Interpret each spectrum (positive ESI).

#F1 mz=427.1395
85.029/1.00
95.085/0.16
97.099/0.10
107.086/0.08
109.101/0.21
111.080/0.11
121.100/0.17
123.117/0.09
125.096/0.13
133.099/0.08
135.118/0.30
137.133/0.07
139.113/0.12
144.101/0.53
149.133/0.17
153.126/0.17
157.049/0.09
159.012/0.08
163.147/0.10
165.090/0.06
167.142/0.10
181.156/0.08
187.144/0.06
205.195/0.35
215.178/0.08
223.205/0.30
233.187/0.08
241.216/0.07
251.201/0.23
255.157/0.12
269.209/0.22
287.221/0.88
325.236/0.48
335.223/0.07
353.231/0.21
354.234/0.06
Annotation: Small ions: 123.117 C9H15+, 121.100 C9H13+, 109.101 C8H13+, 107.086 C8H11+, 95.085 C7H11+, 85.029 C4H5O2+. No formula scored well. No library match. Elutes at 160 s.

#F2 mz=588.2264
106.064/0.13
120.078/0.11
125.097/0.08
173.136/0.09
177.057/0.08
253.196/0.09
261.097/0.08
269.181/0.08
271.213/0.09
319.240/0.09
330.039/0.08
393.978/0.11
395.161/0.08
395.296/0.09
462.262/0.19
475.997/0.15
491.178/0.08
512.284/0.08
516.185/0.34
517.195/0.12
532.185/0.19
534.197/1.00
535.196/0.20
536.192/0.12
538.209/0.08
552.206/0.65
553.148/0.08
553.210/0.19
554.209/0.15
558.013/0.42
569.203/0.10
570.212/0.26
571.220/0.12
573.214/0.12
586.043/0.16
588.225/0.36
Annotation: Mass differences fit 2 H2O to 552.206, 3 H2O to 534.197. Small ions: 106.064 C7H8N+. No formula scored well. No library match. Elutes at 133 s.

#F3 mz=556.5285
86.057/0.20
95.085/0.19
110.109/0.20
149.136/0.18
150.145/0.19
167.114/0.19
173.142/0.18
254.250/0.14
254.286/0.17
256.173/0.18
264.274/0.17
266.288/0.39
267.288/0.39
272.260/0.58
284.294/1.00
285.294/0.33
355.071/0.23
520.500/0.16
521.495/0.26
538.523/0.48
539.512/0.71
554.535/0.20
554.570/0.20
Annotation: Likely formula C34H69NO4 ([M+H]+, ion C34H70NO4+). Elutes at 452 s.

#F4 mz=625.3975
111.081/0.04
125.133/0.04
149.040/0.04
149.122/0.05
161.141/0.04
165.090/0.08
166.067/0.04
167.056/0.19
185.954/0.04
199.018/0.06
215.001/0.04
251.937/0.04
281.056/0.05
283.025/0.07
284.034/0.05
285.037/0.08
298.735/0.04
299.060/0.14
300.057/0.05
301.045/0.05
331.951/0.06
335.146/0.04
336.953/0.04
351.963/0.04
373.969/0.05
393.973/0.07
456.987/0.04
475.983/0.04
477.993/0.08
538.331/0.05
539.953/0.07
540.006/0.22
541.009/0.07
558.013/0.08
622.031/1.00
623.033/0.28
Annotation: Best ion formula, uncertain: C34H57O10+. The call may need more than this one scan. Much of the strong signal is not assigned to this ion. Elutes at 411 s.

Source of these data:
Source: Mus musculus
Mass spectrometer: impact
Genotype: ApoE knockout
Material: feces
Project: ApoE-Knockout Mice Hypoxia Antibiotics
